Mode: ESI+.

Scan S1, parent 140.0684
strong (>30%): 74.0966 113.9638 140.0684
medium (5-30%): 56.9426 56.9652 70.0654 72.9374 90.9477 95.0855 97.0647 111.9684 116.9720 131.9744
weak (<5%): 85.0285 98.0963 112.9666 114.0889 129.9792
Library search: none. No confident formula. Small ions: 70.0654 C4H8N+. RT = 299 s

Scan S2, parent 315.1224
strong (>30%): 149.0598 [C9H9O2+]
medium (5-30%): 105.0335 [C7H5O+ benzoyl] 150.0630
Likely Diethylene glycol dibenzoate, O=C(OCCOCCOC(=O)c1ccccc1)c1ccccc1 (C18H18O5, [M+H]+). (p = 0.84). RT = 301 s.
Possible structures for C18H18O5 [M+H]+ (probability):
- Diethylene glycol dibenzoate, O=C(OCCOCCOC(=O)c1ccccc1)c1ccccc1 84%
- other 16%

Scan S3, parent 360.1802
strong (>30%): 149.0598 [C9H9O2+]
medium (5-30%): 105.0337 [C7H5O+] 150.0633
weak (<5%): 69.0701 [C5H9+] 83.0857 97.0650 125.0963 [C8H13O+] 151.0757 [C9H11O2+] 153.1274 175.0967
Tentative composition C20H26NO5+. (p = 0.53). RT = 301 s

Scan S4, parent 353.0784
strong (>30%): 90.9766 103.0754 [C5H11O2+] 353.0787 [precursor]
medium (5-30%): 57.0703 [C4H9+] 59.0496 [C3H7O+] 68.0323 80.9479 81.0700 [C6H9+] 87.0440 [C4H7O2+] 95.0855 [C7H11+] 97.0651 [C6H9O+] 119.0567 119.0702 [C5H11O3+] 158.9639 164.1171 195.2149 216.9226 220.1777
Likely Diethylene glycol dibenzoate, O=C(OCCOCCOC(=O)c1ccccc1)c1ccccc1 (C18H18O5, [M+K]+). This ion alone may not settle the call. (p = 0.75). RT = 301 s

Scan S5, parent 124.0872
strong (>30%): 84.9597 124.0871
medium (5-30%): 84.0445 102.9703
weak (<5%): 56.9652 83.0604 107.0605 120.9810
Tentative composition C6H10N3+. The call may need more than this one scan. RT = 305 s

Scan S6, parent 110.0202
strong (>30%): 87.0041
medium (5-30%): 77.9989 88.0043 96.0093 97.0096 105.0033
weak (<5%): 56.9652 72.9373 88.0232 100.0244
Likely magnesium adduct ion: MgC2H4N3O+. (p = 0.91). RT = 305 s

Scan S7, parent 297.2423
strong (>30%): 57.0703 [C4H9+] 67.0546 [C5H7+] 69.0702 [C5H9+] 71.0858 [C5H11+] 81.0700 [C6H9+] 83.0856 [C6H11+] 93.0698 [C7H9+] 95.0855 [C7H11+] 97.1012 [C7H13+] 109.1013 [C8H13+] 123.1169 [C9H15+] 135.1171 [C10H15+] 279.2317 [C18H31O2+ loss of H2O]
medium (5-30%): 55.0547 [C4H7+] 79.0544 [C6H7+] 107.0855 [C8H11+] 121.1013 [C9H13+] 127.1119 [C8H15O+]
A weak lead: FA 18:1;O2, C18H34O4, [M+H-H2O]+. (p = 0.52). RT = 308 s

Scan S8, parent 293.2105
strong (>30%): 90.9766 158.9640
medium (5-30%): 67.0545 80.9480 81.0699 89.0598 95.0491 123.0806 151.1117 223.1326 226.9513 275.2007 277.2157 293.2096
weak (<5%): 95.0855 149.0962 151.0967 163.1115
Tentative composition C18H29O3+. A better scan would help confirm this. Much of the strong signal is not assigned to this ion. RT = 309 s

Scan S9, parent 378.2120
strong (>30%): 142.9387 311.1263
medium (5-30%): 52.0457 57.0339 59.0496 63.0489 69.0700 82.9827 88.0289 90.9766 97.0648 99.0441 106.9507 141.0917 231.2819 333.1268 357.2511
Tentative composition C17H32NO8+. A better scan would help confirm this. Much of the strong signal is not assigned to this ion. RT = 310 s

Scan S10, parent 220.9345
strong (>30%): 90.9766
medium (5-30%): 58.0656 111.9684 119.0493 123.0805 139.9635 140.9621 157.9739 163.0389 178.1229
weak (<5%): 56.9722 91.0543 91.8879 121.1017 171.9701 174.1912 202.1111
Reads as inorganic or metal-containing ion. (p = 0.80). RT = 311 s

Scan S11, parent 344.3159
strong (>30%): 88.0757 [C4H10NO+] 283.2630 [C18H35O2+ loss of C2H7NO] 344.3159 [precursor]
medium (5-30%): 70.0654 [C4H8N+] 90.9766 106.0864 [C4H12NO2+] 284.2669
weak (<5%): 89.0791
Tentatively N,N-bis(2-hydroxyethyl)hexadecanamide, CCCCCCCCCCCCCCCC(=O)N(CCO)CCO or a related isomer (C20H41NO3, [M+H]+). Likely class: Fatty Acyls. (p = 0.65). RT = 314 s.
Possible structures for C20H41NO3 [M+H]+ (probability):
- N,N-bis(2-hydroxyethyl)hexadecanamide, CCCCCCCCCCCCCCCC(=O)N(CCO)CCO 65%
- 2-(2-hydroxyethylamino)ethyl hexadecanoate, CCCCCCCCCCCCCCCC(=O)OCCNCCO (in silico) 4%
- other 31%

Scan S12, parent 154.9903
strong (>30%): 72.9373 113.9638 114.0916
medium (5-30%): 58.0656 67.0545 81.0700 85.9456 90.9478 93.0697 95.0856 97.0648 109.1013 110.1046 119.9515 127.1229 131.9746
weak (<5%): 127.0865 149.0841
Likely iron adduct ion: FeC4H7N2O+. (p = 0.96). RT = 314 s

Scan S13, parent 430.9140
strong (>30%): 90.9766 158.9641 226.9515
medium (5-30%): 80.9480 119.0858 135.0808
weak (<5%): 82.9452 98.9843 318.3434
Likely salt cluster ion: C6H6O12Na7+. (p = 0.84). RT = 315 s

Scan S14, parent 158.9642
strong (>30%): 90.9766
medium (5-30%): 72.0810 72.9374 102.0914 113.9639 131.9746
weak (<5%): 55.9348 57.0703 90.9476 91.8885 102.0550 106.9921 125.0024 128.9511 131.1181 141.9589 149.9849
Reads as inorganic or metal-containing ion. (p = 0.80). RT = 316 s

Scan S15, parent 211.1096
strong (>30%): 98.9842 [H4O4P+] 149.0598
medium (5-30%): 57.0703 [C4H9+] 80.9480 82.9450 88.0756 105.0336
weak (<5%): 83.0856 [C6H11+] 88.9526 111.0806 [C7H11O+] 146.0302 148.0276 151.1117
Tentative composition C8H20O4P+. Likely class: Organic phosphoric acids and derivatives. (p = 0.71). RT = 317 s.
Possible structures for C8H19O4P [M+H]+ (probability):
- Di-n-butyl phosphate, CCCCOP(=O)(O)OCCCC 30%
- other 70%
